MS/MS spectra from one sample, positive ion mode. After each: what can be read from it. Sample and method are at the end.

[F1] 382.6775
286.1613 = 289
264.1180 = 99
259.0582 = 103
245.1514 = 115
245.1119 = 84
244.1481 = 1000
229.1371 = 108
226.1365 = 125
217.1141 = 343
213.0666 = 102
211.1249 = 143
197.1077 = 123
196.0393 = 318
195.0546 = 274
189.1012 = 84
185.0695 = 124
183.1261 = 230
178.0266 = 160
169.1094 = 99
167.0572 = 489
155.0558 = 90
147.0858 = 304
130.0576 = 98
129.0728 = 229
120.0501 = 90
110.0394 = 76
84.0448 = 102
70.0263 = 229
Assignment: Fragments with one fitting formula: 84.0448 C4H6NO+. tR 2.2 min.

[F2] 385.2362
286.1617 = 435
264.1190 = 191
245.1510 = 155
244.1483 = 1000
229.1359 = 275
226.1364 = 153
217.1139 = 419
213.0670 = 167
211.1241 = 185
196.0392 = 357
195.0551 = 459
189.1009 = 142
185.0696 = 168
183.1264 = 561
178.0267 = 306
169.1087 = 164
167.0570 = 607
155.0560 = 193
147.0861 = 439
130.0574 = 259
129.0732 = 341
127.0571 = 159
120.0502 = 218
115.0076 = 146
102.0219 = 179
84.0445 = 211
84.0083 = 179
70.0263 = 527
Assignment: Fragments with one fitting formula: 169.1087 C7H13N4O+, 84.0445 C4H6NO+, 84.0083 C3H2NO2+. Commonly read as 84.0445 (glutamate or glutamine fragment), though other structures fit. tR 2.3 min.

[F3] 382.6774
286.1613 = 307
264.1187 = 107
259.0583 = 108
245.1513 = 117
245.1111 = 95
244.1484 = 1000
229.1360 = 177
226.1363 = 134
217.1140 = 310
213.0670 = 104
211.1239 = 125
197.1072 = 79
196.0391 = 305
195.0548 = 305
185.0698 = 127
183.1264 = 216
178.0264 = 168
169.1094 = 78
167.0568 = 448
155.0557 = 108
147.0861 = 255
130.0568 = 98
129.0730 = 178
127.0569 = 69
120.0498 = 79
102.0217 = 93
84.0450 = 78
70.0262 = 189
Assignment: Fragments with one fitting formula: 167.0568 C6H7N4O2+. tR 2.3 min.

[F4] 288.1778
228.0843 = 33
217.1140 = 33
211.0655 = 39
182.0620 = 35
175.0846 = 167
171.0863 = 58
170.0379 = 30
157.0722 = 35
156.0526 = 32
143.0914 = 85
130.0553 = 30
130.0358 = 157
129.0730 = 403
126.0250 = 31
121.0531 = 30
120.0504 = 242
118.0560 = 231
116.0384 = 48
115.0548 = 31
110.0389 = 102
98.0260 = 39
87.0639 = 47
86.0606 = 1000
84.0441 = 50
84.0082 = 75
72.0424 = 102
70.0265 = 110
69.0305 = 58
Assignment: Probably not a sample metabolite as such: magnesium adduct ion, MgC11H26N3O4+. (p = 0.55). tR 2.3 min.

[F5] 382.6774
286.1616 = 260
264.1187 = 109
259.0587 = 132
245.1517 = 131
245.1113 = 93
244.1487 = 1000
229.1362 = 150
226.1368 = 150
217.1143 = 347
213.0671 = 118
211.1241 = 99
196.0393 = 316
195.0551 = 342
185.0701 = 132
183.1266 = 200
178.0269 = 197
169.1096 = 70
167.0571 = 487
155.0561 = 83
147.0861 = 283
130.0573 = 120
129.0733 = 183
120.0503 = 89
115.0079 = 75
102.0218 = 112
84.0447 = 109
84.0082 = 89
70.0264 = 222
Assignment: Fragments with one fitting formula: 84.0447 C4H6NO+, 84.0082 C3H2NO2+. tR 2.3 min.

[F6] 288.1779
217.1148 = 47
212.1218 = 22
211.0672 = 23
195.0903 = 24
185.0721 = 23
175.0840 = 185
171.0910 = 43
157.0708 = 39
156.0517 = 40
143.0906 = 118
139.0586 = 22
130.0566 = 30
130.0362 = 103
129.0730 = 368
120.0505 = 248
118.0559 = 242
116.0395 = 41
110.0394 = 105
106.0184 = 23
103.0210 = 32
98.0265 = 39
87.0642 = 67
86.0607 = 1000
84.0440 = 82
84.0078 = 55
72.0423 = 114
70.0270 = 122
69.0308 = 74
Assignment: Probably not a sample metabolite as such: magnesium adduct ion, MgC11H26N3O4+. (p = 0.55). tR 2.3 min.

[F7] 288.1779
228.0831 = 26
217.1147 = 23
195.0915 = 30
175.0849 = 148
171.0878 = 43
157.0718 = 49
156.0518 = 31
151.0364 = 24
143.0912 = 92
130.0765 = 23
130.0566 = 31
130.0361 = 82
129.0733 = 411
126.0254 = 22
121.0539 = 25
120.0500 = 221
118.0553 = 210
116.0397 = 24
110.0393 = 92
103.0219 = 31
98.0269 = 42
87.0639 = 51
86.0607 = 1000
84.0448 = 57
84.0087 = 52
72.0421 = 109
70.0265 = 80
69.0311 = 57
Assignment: Probably not a sample metabolite as such: magnesium adduct ion, MgC11H26N3O4+. (p = 0.55). tR 2.3 min.

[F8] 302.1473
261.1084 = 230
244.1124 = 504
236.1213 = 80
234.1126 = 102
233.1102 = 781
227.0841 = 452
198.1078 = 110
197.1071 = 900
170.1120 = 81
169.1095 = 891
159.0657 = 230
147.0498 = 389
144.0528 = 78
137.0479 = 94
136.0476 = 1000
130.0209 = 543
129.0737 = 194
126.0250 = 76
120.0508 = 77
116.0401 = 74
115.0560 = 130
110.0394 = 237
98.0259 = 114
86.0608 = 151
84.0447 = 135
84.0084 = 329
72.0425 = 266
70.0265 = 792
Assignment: Fragments with one fitting formula: 84.0447 C4H6NO+, 84.0084 C3H2NO2+. tR 2.5 min.

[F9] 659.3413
659.3417 = 276 = precursor
492.2511 = 46
491.2468 = 129 = C19H35N6O9+ (C13H12 lost)
413.2130 = 38
358.1880 = 47 = C18H24N5O3+
345.1746 = 188
344.1716 = 1000 = C17H22N5O3+
326.1952 = 41
326.1608 = 61
316.1544 = 103 = C18H22NO4+
298.1421 = 64
247.1117 = 85 = C18H15O+
245.1092 = 114 = C5H17N4O7+
244.1123 = 46 = C18H14N+
230.1002 = 36
229.1369 = 56
229.1005 = 166 = C18H13+
228.0876 = 60
227.0844 = 471
217.1140 = 107
211.1243 = 57
199.0872 = 211 = C12H11N2O+
183.1269 = 78
170.0767 = 46
169.0731 = 404 = C8H11NO3+•
141.0750 = 215
120.0505 = 159
70.0263 = 92
Assignment: Tentative composition C32H47N6O9+. This spectrum alone may not be enough to confirm it. (p = 0.74). tR 3.0 min.
Chance of each structure for C32H46N6O9 [M+H]+: 15% CC(N)C(=O)N1CCCC1C(=O)NC(Cc1ccccc1)C(=O)N1CCCC1C(=O)NC(CCC(=O)O)C(=O)NC(C(=O)O)C(C)C (in silico); 85% none of these

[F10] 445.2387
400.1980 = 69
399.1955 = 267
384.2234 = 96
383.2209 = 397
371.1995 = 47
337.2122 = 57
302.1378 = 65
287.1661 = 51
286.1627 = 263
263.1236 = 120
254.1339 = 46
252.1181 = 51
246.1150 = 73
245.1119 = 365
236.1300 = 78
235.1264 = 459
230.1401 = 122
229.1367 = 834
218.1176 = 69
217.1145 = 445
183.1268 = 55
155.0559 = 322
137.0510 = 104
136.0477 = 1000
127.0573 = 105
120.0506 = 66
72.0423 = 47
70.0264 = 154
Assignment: Probably not a sample metabolite as such: magnesium adduct ion, MgC17H38N2O8Na+. (p = 0.53). tR 3.4 min.

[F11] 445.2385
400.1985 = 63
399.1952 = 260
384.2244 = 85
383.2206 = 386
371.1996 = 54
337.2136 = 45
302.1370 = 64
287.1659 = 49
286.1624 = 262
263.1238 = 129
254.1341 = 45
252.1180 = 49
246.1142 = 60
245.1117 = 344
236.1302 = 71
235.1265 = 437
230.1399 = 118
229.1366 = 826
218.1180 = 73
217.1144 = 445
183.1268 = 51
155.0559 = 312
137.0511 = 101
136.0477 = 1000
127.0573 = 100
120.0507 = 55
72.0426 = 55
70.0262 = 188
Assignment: Probably not a sample metabolite as such: magnesium adduct ion, MgC17H38N2O8Na+. (p = 0.53). tR 3.4 min.

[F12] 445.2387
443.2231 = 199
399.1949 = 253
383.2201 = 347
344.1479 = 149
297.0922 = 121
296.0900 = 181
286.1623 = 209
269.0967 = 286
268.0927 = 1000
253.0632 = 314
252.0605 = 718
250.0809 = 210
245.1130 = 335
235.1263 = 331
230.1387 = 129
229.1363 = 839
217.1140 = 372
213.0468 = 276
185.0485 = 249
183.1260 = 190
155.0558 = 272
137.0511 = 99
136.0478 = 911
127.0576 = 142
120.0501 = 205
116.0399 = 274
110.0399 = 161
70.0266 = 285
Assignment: Neutral losses: C2H6O to 399.1949. tR 3.5 min.

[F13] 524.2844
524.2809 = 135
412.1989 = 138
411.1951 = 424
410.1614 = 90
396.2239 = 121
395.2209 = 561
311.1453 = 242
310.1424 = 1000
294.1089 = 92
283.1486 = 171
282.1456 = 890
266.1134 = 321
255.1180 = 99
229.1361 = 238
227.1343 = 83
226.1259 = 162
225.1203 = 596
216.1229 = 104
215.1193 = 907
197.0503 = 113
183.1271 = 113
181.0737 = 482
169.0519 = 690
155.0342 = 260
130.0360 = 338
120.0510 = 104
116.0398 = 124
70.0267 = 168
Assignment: Fragments with one fitting formula: 155.0342 C7H7O4+. tR 3.5 min.

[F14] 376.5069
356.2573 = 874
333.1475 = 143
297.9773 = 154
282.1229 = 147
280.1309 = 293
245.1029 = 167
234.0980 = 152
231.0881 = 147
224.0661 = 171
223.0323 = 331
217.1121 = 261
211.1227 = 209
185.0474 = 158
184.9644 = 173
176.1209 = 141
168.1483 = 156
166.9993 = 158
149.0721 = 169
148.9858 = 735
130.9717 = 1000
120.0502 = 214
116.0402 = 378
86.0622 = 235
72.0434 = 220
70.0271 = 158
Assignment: Reads as inorganic or metal-containing ion. A better scan would help confirm this. (p = 0.78). tR 4.2 min.

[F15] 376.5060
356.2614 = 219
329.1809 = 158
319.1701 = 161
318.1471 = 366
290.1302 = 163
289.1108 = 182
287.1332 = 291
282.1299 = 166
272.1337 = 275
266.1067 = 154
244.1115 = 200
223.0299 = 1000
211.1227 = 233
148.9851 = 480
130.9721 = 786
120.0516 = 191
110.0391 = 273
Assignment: Reads as inorganic or metal-containing ion. A better scan would help confirm this. (p = 0.68). tR 4.2 min.

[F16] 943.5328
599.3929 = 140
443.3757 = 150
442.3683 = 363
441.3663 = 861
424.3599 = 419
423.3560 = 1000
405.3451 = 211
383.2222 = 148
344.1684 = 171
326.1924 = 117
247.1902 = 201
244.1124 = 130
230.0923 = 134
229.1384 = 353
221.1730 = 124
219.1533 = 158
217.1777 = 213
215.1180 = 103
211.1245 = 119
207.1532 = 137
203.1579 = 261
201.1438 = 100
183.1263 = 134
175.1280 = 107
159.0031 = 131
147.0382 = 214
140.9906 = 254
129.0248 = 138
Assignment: No confident match or formula. tR 4.2 min.

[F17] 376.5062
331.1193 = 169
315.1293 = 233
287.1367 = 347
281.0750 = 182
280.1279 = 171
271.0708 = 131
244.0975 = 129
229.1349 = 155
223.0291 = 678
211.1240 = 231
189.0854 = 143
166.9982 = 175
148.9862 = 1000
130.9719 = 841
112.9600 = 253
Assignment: Reads as inorganic or metal-containing ion. A better scan would help confirm this. (p = 0.75). tR 4.2 min.

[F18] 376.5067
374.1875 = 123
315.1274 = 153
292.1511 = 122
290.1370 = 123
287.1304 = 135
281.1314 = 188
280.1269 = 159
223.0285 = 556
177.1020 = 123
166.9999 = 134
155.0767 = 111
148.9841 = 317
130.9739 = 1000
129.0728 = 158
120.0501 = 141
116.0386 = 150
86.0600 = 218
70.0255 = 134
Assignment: Reads as inorganic or metal-containing ion. A better scan would help confirm this. (p = 0.77). tR 4.3 min.

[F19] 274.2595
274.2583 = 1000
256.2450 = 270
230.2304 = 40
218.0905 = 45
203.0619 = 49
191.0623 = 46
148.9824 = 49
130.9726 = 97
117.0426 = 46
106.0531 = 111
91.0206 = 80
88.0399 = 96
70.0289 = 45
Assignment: Fragments with one fitting formula: 70.0289 C3H4NO+. tR 4.3 min.

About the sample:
Source given for the study: Skin microbe isolates
MS platform: impact HD
Sample metadata: setting: human skin isolate; material: culture extract of skin isolate; medium: TSB; extract: SPE HLB, 100% MeOH elution
Title: Human Skin Microbiome Isolates
